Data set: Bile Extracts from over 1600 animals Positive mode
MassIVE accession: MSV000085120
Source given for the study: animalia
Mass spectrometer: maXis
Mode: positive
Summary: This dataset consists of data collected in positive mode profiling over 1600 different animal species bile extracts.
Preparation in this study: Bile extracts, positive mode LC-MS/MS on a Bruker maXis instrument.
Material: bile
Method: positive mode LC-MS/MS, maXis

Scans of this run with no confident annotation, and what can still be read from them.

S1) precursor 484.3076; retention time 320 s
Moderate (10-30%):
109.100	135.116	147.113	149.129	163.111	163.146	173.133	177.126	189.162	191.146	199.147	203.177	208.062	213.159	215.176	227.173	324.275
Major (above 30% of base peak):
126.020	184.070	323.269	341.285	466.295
Neutral losses: H2O to 466.295. Small ions: 173.133 C13H17+.

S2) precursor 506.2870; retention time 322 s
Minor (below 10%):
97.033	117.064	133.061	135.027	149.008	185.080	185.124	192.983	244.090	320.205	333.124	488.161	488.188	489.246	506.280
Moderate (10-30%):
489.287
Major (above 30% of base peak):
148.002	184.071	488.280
Neutral losses: H2O to 488.280. Small ions: 117.064 C4H9N2O2+. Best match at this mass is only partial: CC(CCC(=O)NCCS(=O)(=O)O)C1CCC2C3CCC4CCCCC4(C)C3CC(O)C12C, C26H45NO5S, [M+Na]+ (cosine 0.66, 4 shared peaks).

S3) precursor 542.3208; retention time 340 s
Minor (below 10%):
95.084	359.255	484.247	485.223	542.316 [C26H50NNaO7P+ (precursor)]
Moderate (10-30%):
184.073	338.268
Major (above 30% of base peak):
146.980 [C2H5NaO4P+]	337.273	483.245 [C23H41NaO7P+ loss of C3H9N]
C26H50NNaO7P+; most likely C26H50NO7P as [M+Na]+. No structure assigned. Class: Glycerophospholipids.

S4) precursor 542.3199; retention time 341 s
Minor (below 10%):
124.998	164.997	338.276	359.253	484.212
Moderate (10-30%):
483.247 [C23H41NaO7P+ loss of C3H9N]	542.321 [C26H50NNaO7P+ (precursor)]
Major (above 30% of base peak):
146.980	184.071	337.271
Best ion formula, uncertain: C26H50NNaO7P+. Class: Glycerophospholipids.

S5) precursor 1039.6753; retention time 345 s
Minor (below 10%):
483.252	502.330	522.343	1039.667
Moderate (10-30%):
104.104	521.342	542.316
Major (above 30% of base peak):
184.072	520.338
Ion formula C52H101N2O14P2+; adduct and structure open. This ion alone may not settle the call. Much of the strong signal is not assigned to this ion.

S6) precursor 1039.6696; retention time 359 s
Minor (below 10%):
185.075	459.177	460.215	461.270	486.271	496.341	518.220	523.354	542.334	544.248	546.347
Moderate (10-30%):
460.248	519.328	522.345	545.338	1039.682 [C52H101N2O14P2+ (precursor)]
Major (above 30% of base peak):
104.106 [C5H14NO+]	184.073	459.243	485.257	518.321	544.338
Probably LPC 18:2, C26H50NO7P, as [2M+H]+. This ion alone may not settle the call.

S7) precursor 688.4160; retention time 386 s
Minor (below 10%):
189.111 [C9H17O4+]	211.090	227.126	249.112	373.099	483.365	484.362	507.348	631.343
Moderate (10-30%):
146.980	630.338 [C29H54NNaO10P+ loss of C4H10]	688.412 [C33H64NNaO10P+ (precursor)]
Major (above 30% of base peak):
184.072	505.348	506.353	629.343 [C30H55NaO10P+ loss of C3H9N]
A weak lead: PC 25:1;O2, C33H64NO10P, [M+Na]+.

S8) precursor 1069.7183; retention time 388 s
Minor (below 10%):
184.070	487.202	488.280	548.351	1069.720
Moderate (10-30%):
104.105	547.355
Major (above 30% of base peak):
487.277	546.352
Ion formula C52H108N2NaO14P2+; adduct and structure open. Much of the strong signal is not assigned to this ion.

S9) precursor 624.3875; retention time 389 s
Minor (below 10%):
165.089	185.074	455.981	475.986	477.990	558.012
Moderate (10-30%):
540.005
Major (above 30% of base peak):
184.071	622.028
A weak lead: PC 22:1;O2, C30H58NO10P, [M+H]+.

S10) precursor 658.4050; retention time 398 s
Minor (below 10%):
185.075	341.305 [C21H41O3+]	453.337	478.286	478.320	483.340	600.333	658.409 [C32H62NNaO9P+ (precursor)]
Moderate (10-30%):
146.980 [C2H5NaO4P+]	476.335 [C26H47NNaO5+]	477.328	599.335 [C29H53NaO9P+ loss of C3H9N]	601.312
Major (above 30% of base peak):
184.071	475.337
Best ion formula, uncertain: C32H62NNaO9P+. Class: Glycerophospholipids.

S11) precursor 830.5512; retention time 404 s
Minor (below 10%):
146.979	649.490	773.482
Moderate (10-30%):
184.071
Major (above 30% of base peak):
647.484	648.487	771.477 [C39H73NaO11P+ loss of C3H9N]	772.480	830.550 [C42H82NNaO11P+ (precursor)]
Probably PC 34:1;O3, C42H82NO11P, as [M+Na]+.

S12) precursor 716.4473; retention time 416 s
Minor (below 10%):
227.132	373.104	511.397	512.400	535.384	659.380
Moderate (10-30%):
146.980	184.072	658.378	716.447
Major (above 30% of base peak):
533.380	534.385	657.374 [C32H59NaO10P+ loss of C3H9N]
Probably PC 27:1;O2, C35H68NO10P, as [M+Na]+. This ion alone may not settle the call.

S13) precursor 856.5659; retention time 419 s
Minor (below 10%):
185.074	672.499	674.506	675.505	796.458	796.491	798.490	799.505 [C41H77NaO11P+ loss of C3H7N]	854.559
Moderate (10-30%):
671.487	673.489	795.477	797.487 [C41H75NaO11P+ loss of C3H9N]
Major (above 30% of base peak):
184.072
Best ion formula, uncertain: C44H84NNaO11P+.

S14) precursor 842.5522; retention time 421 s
Minor (below 10%):
185.073	662.499	784.477 [C39H72NNaO11P+ loss of C4H10]	785.493 [C40H75NaO11P+ loss of C3H7N]	786.484
Moderate (10-30%):
659.484	660.483	661.492	783.477 [C40H73NaO11P+ loss of C3H9N]	842.556 [C43H82NNaO11P+ (precursor)]
Major (above 30% of base peak):
184.071
Best ion formula, uncertain: C43H82NNaO11P+. Class: Glycerophospholipids.

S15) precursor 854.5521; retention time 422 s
Minor (below 10%):
185.072	669.465	670.472	671.397	672.476	674.495	675.512	793.465	794.464	796.486
Moderate (10-30%):
671.478	673.498	795.486 [C43H72O11P+ loss of C3H9N]	797.496 [C43H74O11P+ loss of C3H7N]	854.551 [C46H81NO11P+ (precursor)]
Major (above 30% of base peak):
184.072
Best ion formula, uncertain: C46H81NO11P+. This scan alone may not settle the call.
Possible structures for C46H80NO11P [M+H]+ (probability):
- PC(18:4(6Z,9Z,12Z,15Z)/PGF1alpha), CCC=CCC=CCC=CCC=CCCCCC(=O)OCC(COP(=O)([O-])OCC[N+](C)(C)C)OC(=O)CCCCCCC1C(O)CC(O)C1C=CC(O)CCCCC: 0.10
- CCC=CCC(O)C=CC1C2CC(OO2)C1CC=CCCCC(=O)OC(COC(=O)CCCCCCCC=CCCCCCCCC)COP(=O)([O-])OCC[N+](C)(C)C: 0.04
- something else: 0.86

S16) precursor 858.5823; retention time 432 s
Minor (below 10%):
146.977	185.077	673.495 [C34H74O10P+]	674.513	797.493	798.495	802.505	856.560
Moderate (10-30%):
677.517	801.504
Major (above 30% of base peak):
184.071	675.514	676.518	799.508 [C43H76O11P+ loss of C3H9N]	800.513	858.583 [C46H85NO11P+ (precursor)]
C46H85NO11P+; most likely C46H84NO11P as [M+H]+. No structure assigned. This scan alone may not settle the call.

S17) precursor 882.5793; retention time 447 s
Minor (below 10%):
184.018	185.077	697.466 [C35H70O11P+]	697.510	698.458	698.507	700.523	701.468	701.526	702.486	703.515	797.497	821.499	822.462	824.501 [C44H75NO11P+ loss of C4H10]	825.468	825.510	826.523 [C44H77NO11P+ loss of C4H8]
Moderate (10-30%):
699.516	823.503 [C45H76O11P+ loss of C3H9N]	882.583 [C48H85NO11P+ (precursor)]
Major (above 30% of base peak):
184.072
Best ion formula, uncertain: C48H85NO11P+.

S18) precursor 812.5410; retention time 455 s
Minor (below 10%):
146.979	755.477 [C39H73NaO10P+ loss of C3H7N]
Moderate (10-30%):
631.482	754.470
Major (above 30% of base peak):
184.071	629.473	630.476	753.466 [C39H71NaO10P+ loss of C3H9N]	812.540 [C42H80NNaO10P+ (precursor)]
A weak lead: PC 34:2;O2, C42H80NO10P, [M+Na]+.

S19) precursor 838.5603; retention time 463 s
Minor (below 10%):
146.981	185.075	657.485	780.488	781.489	836.601
Moderate (10-30%):
656.494	779.484 [C43H72O10P+ loss of C3H9N]	838.559 [C46H81NO10P+ (precursor)]
Major (above 30% of base peak):
184.071	655.489
Best ion formula, uncertain: C46H81NO10P+. Class: Glycerophospholipids. This scan alone may not settle the call.

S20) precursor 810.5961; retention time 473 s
Minor (below 10%):
164.988	185.073	605.553 [C39H73O4+]	606.553 [C35H77NO4P+]	628.534	630.477	631.484	752.466	752.507	754.464	755.475
Moderate (10-30%):
627.459	627.530	628.463 [C35H67NO6P+]	629.470	751.454	751.523 [C43H76O8P+ loss of C3H9N]	753.471	810.593 [C46H85NO8P+ (precursor)]
Major (above 30% of base peak):
146.980	184.071
C46H85NO8P+; most likely C46H84NO8P as [M+H]+. No structure assigned. Class: Glycerophospholipids. This scan alone may not settle the call.

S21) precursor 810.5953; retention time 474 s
Minor (below 10%):
185.073	207.996	605.545	626.448	628.460	628.539	630.478	631.485 [C39H68O4P+]	749.445	752.444	752.520 [C42H75NO8P+ loss of C4H10]	753.465	755.485
Moderate (10-30%):
625.446	627.466	627.537 [C41H71O4+]	629.478	751.464	751.529 [C43H76O8P+ loss of C3H9N]	810.595 [C46H85NO8P+ (precursor)]
Major (above 30% of base peak):
146.979	184.071
C46H85NO8P+; most likely C46H84NO8P as [M+H]+. No structure assigned. Class: Glycerophospholipids.

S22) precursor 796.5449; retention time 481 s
Minor (below 10%):
481.225	573.485	611.464	739.483 [C39H73NaO9P+ loss of C3H7N]
Moderate (10-30%):
146.979	184.070	615.485	738.476
Major (above 30% of base peak):
613.478	614.483	737.472 [C39H71NaO9P+ loss of C3H9N]	796.545 [C42H80NNaO9P+ (precursor)]
Best ion formula, uncertain: C42H80NNaO9P+.
